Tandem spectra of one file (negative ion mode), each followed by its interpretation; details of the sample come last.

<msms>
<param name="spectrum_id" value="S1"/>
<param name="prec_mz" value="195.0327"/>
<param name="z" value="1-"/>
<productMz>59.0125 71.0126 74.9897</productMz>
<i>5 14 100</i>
<annotation>"C2H3O2-" "C3H3O2-" "C2H3OS-"</annotation>
</msms>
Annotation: [M-H]- of C6H12O5S; a weak lead is 1-Thio-glucose, OCC1OC(S)C(O)C(O)C1O or something close to it. Class: Organooxygen compounds. Estimated probability 0.50. Elutes at 4.8 min. Collision energy 30.
Ranked candidates for C6H12O5S [M-H]-: 1-Thio-glucose, OCC1OC(S)C(O)C(O)C1O, p=0.41 | 2-[(1R)-1,2-dihydroxyethyl]-5-sulfanyloxolane-3,4-diol, OCC(O)C1OC(S)C(O)C1O, p=0.21 | 6-(hydroxymethyl)-3-sulfanyloxane-2,4,5-triol, OCC1OC(O)C(S)C(O)C1O, p=0.06 | 2,5-bis(hydroxymethyl)-2-sulfanyloxolane-3,4-diol, OCC1OC(S)(CO)C(O)C1O, p=0.05 | 2,3,4,5,6-pentahydroxyhexanethial, OCC(O)C(O)C(O)C(O)C=S, p=0.04 | something else, p=0.23

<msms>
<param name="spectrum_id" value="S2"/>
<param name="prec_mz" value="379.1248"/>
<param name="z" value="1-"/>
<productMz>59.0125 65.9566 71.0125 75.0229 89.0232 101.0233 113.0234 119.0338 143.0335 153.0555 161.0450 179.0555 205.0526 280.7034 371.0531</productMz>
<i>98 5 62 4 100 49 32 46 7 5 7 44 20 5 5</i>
<annotation>"C2H3O2-" "" "C3H3O2-" "" "C3H5O3-" "C4H5O3-" "C5H5O3-" "C4H7O4-" "C6H7O4-" "" "C6H9O5-" "C6H11O6-" "" "" ""</annotation>
</msms>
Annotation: Ion C15H23O11-, likely [M+HCOO]- of C14H22O9; structure open. Estimated probability 0.73. Elutes at 4.8 min. Collision energy 30.

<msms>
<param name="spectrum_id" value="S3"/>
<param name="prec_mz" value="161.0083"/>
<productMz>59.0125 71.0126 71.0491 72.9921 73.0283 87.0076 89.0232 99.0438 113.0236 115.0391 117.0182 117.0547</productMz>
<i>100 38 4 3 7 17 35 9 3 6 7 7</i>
<annotation>"C2H3O2-" "C3H3O2- loss of C2H2O4" "" "" "C3H5O2- loss of C2O4" "C3H3O3- loss of C2H2O3" "C3H5O3- loss of C2O3" "" "" "" "C4H5O4- loss of CO2" ""</annotation>
</msms>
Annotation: Best ion formula, uncertain: C5H5O6-. Estimated probability 0.84. Elutes at 5.0 min. Collision energy 30.

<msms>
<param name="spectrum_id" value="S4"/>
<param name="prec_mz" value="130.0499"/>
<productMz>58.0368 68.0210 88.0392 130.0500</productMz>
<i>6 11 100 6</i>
<annotation>"" "" "C3H6NO2- loss of C2H2O" "precursor"</annotation>
</msms>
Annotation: [M-H]- of C5H9NO3, probably N-acetylalanine, CC(=O)NC(C)C(=O)O. Estimated probability 0.78. Elutes at 4.7 min. Collision energy 30.
Ranked candidates for C5H9NO3 [M-H]-: N-acetylalanine, CC(=O)NC(C)C(=O)O, p=0.78 | something else, p=0.22

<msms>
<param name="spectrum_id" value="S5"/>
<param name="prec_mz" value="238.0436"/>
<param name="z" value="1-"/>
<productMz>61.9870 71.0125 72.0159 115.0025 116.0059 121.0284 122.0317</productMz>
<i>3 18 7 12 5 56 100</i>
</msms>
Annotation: Composition C11H9O6-; not identified further. The selected precursor is its M+1 isotope peak. Elutes at 4.9 min. Collision energy 30.

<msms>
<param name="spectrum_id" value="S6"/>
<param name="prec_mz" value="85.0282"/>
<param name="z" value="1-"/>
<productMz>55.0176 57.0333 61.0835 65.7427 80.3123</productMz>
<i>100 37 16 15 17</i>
<annotation>"C3H3O- loss of CH2O" "C3H5O- loss of CO" "" "" ""</annotation>
</msms>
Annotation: Ion C4H5O2-, likely [M-H]- of C4H6O2; structure open. Estimated probability 0.85. Elutes at 4.6 min. Collision energy 30.

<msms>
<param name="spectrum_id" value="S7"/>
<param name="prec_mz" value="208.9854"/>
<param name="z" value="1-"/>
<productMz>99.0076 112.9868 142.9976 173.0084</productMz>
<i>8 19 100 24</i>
<annotation>"C4H3O3-" "C4HO4- loss of C2H5ClO2" "C5H3O5- loss of CH3ClO" "C6H5O6- loss of HCl"</annotation>
</msms>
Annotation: Tentatively Dehydroascorbic acid, O=C1OC(C(O)CO)C(=O)C1=O (C6H6O6, [M+Cl]-). Estimated probability 0.53. Elutes at 4.8 min. Collision energy 30.
Ranked candidates for C6H6O6 [M+Cl]-: Dehydroascorbic acid, O=C1OC(C(O)CO)C(=O)C1=O, p=0.53 | something else, p=0.47

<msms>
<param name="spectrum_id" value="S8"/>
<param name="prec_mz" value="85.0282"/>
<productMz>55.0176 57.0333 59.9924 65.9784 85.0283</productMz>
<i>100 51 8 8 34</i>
<annotation>"C3H3O- loss of CH2O" "C3H5O- loss of CO" "" "" "precursor"</annotation>
</msms>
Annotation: Ion C4H5O2-, likely [M-H]- of C4H6O2; structure open. Estimated probability 0.72. Elutes at 4.7 min. Collision energy 30.

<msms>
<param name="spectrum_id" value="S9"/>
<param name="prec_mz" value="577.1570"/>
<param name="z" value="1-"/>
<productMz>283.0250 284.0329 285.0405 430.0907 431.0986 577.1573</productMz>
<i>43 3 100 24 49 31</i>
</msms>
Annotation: Likely Kaempferitrin, CC1OC(Oc2cc(O)c3c(=O)c(OC4OC(C)C(O)C(O)C4O)c(-c4ccc(O)cc4)oc3c2)C(O)C(O)C1O or a close isomer (C27H30O14, [M-H]-). Elutes at 4.9 min. Collision energy 30.

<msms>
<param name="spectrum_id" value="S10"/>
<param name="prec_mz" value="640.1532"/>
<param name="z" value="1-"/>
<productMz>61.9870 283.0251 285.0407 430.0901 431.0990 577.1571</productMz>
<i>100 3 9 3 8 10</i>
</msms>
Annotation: Formula candidates: C24H34NO17S- (score 0.41, explains 100%); C38H27NO7P- (score 0.30, explains 100%); C28H34NO12S2- (score 0.13, explains 100%). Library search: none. Elutes at 4.9 min. Collision energy 30.

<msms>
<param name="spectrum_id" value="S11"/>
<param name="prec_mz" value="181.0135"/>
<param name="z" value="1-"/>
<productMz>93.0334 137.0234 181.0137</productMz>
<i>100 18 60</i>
<annotation>"C6H5O- loss of C2O4" "C7H5O3- loss of CO2" "precursor"</annotation>
</msms>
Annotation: Ion C8H5O5-, likely [M-H]- of C8H6O5; structure open. Estimated probability 0.86. Elutes at 5.0 min. Collision energy 30.
Ranked candidates for C8H6O5 [M-H]-: 2-hydroxyisophthalic acid, O=C(O)c1cccc(C(=O)O)c1O, p=0.22 | 4-Hydroxyisophthalic acid, O=C(O)c1ccc(O)c(C(=O)O)c1, p=0.08 | 5-Hydroxyisophthalic acid, O=C(O)c1cc(O)cc(C(=O)O)c1, p=0.07 | 3-Hydroxyphthalic acid, O=C(O)c1cccc(O)c1C(=O)O, p=0.06 | 2-Hydroxyterephthalic acid, O=C(O)c1ccc(C(=O)O)c(O)c1, p=0.05 | something else, p=0.52

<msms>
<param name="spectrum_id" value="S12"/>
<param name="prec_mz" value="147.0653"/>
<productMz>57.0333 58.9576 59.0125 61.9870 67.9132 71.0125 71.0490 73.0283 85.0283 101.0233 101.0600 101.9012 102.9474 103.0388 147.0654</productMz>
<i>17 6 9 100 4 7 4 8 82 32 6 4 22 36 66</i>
<annotation>"C3H5O- loss of C3H6O3" "" "C2H3O2- loss of C4H8O2" "" "" "C3H3O2- loss of C3H8O2" "C4H7O- loss of C2H4O3" "C3H5O2- loss of C3H6O2" "C4H5O2- loss of C2H6O2" "C4H5O3- loss of C2H6O" "C5H9O2- loss of CH2O2" "" "" "C4H7O3- loss of C2H4O" "precursor"</annotation>
</msms>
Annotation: Composition C6H11O4-; not identified further. Estimated probability 1.00. Elutes at 4.5 min. Collision energy 30.

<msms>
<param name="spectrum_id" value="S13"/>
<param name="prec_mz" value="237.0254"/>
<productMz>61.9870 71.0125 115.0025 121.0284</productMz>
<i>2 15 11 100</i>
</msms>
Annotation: Composition C7H9O9-; not identified further. This ion alone may not settle the call. The spectrum may be mixed. Elutes at 4.9 min. Collision energy 30.

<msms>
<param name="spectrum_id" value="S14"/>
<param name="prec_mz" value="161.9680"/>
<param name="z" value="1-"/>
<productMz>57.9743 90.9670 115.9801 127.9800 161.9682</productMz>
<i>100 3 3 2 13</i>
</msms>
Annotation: Reads as inorganic or metal-containing ion. Estimated probability 0.80. Elutes at 5.0 min. Collision energy 30.

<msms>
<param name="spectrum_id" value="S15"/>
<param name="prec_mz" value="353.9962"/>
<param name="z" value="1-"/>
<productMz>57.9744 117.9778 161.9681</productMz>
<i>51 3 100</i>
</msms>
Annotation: Reads as inorganic or metal-containing ion. This scan alone may not settle the call. Estimated probability 0.78. Elutes at 5.0 min. Collision energy 30.

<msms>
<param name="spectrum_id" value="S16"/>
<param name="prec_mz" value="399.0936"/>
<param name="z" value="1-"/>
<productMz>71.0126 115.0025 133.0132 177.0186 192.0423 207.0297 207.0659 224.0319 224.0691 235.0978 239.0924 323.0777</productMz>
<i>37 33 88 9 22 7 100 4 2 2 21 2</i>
<annotation>"C3H3O2-" "C4H3O4-" "C4H5O5-" "C9H5O4-" "C10H8O4-•" "" "" "" "" "" "" ""</annotation>
</msms>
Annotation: Best ion formula, uncertain: C17H19O11-. Estimated probability 0.59. Elutes at 4.8 min. Collision energy 30.

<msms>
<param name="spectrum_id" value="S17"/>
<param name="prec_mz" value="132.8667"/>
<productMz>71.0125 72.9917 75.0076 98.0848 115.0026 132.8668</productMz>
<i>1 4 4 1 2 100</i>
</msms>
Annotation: No formula scored well. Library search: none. Elutes at 4.6 min. Collision energy 30.

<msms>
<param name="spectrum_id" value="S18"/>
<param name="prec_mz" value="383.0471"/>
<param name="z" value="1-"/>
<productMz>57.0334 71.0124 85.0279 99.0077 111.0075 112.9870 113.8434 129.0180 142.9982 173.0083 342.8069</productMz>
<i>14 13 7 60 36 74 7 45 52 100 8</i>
<annotation>"C3H5O-" "C3H3O2-" "C4H5O2-" "C4H3O3-" "C5H3O3-" "C4HO4-" "" "C5H5O4-" "C5H3O5-" "C6H5O6-" ""</annotation>
</msms>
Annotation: Best ion formula, uncertain: C12H15O14-. Estimated probability 0.82. Elutes at 4.7 min. Collision energy 30.
Ranked candidates for C6H8O7 [2M-H]-: 5-[(1S)-1,2-dihydroxyethyl]-3,4,5-trihydroxyfuran-2-one, O=C1OC(O)(C(O)CO)C(O)=C1O, p=0.19 | 5-[(1S)-1,2-dihydroxyethyl]-3,3-dihydroxyoxolane-2,4-dione, O=C1OC(C(O)CO)C(=O)C1(O)O, p=0.15 | 1-(hydroxymethyl)ethane-1,1,2-tricarboxylic acid, O=C(O)CC(CO)(C(=O)O)C(=O)O, p=0.05 | something else, p=0.61

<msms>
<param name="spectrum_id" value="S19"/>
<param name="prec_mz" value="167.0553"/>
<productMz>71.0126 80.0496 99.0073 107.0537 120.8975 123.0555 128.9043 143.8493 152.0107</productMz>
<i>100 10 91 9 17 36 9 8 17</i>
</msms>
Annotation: No formula scored well. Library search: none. Elutes at 4.6 min. Collision energy 30.

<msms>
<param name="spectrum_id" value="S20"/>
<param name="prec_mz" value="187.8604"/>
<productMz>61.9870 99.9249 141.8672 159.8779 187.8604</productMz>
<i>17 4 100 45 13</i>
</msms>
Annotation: Reads as inorganic or metal-containing ion. Estimated probability 0.80. Elutes at 4.6 min. Collision energy 30.

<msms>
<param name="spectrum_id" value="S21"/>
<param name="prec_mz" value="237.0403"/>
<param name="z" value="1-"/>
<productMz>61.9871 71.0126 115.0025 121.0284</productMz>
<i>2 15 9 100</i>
<annotation>"" "C3H3O2-" "C4H3O4-" "C7H5O2-"</annotation>
</msms>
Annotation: Tentatively 2-(benzoyloxy)butanedioic acid, O=C(O)CC(OC(=O)c1ccccc1)C(=O)O (C11H10O6, [M-H]-). Class: Benzene and substituted derivatives. Estimated probability 0.70. Elutes at 5.0 min. Collision energy 30.
Ranked candidates for C11H10O6 [M-H]-: 2-(benzoyloxy)butanedioic acid, O=C(O)CC(OC(=O)c1ccccc1)C(=O)O, p=0.70 | something else, p=0.30

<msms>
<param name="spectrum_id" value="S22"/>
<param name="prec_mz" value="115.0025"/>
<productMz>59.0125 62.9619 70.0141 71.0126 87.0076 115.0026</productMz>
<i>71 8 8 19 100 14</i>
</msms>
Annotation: Precursor loses CO to 87.0076, CO2 to 71.0126. Small ions: 87.0076 C3H3O3-, 71.0126 C3H3O2-, 59.0125 C2H3O2-. No formula scored well. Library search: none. Elutes at 4.7 min. Collision energy 30.

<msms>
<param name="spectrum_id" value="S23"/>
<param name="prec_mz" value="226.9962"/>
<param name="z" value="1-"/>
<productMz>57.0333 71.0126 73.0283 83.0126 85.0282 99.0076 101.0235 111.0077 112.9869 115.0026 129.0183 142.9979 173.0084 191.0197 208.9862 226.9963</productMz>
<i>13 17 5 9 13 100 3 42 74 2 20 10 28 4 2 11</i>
<annotation>"C3H5O-" "C3H3O2-" "C3H5O2-" "C4H3O2-" "C4H5O2-" "C4H3O3-" "" "C5H3O3-" "C4HO4-" "" "C5H5O4- loss of CH3ClO3" "C5H3O5- loss of CH5ClO2" "C6H5O6- loss of H3ClO" "" "" "precursor"</annotation>
</msms>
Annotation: Ion C6H8ClO7-, likely [M-H]- of C6H9ClO7; structure open. Estimated probability 0.81. Elutes at 4.8 min. Collision energy 30.
Ranked candidates: O=C1OC(C(O)CO)C2(O)OC12O as [M+Cl]-, p=0.08 | 5-[(1S)-1,2-dihydroxyethyl]-4-hydroperoxyoxolane-2,3-dione, O=C1OC(C(O)CO)C(OO)C1=O as [M+Cl]-, p=0.07 | 5-[(1S)-1,2-dihydroxyethyl]-3,3-dihydroxyoxolane-2,4-dione, O=C1OC(C(O)CO)C(=O)C1(O)O as [M+Cl]-, p=0.06 | O=C(O)C(O)C(O)C(Cl)C(O)C(=O)O as [M-H]- (in silico), p=0.04 | something else, p=0.75

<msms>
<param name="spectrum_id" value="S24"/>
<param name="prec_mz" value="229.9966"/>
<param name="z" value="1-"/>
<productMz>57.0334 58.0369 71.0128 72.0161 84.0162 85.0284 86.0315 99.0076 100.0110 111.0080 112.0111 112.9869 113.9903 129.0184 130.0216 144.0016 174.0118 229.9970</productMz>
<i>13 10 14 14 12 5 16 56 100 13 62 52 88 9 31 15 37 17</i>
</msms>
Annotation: Small ions: 111.0080 C5H3O3-, 99.0076 C4H3O3-, 85.0284 C4H5O2-, 71.0128 C3H3O2-. No formula scored well. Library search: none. Elutes at 4.8 min. Collision energy 30.

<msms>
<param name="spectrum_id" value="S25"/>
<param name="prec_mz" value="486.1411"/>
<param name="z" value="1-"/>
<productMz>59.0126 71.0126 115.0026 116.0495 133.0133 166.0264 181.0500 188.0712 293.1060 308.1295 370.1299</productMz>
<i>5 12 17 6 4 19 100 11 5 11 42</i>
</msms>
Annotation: Small ions: 116.0495 C8H6N-, 115.0026 C4H3O4-, 71.0126 C3H3O2-, 59.0126 C2H3O2-. No formula scored well. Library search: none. Elutes at 5.0 min. Collision energy 30.

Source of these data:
Species: Arabidopsis thaliana
Mass spectrometer: Thermo Q Exactive HF hybrid Orbitrap
Material: plant tissue
Method: HILIC amide, negative mode
Title: Arabidopsis Nit1 knockout metabolomics
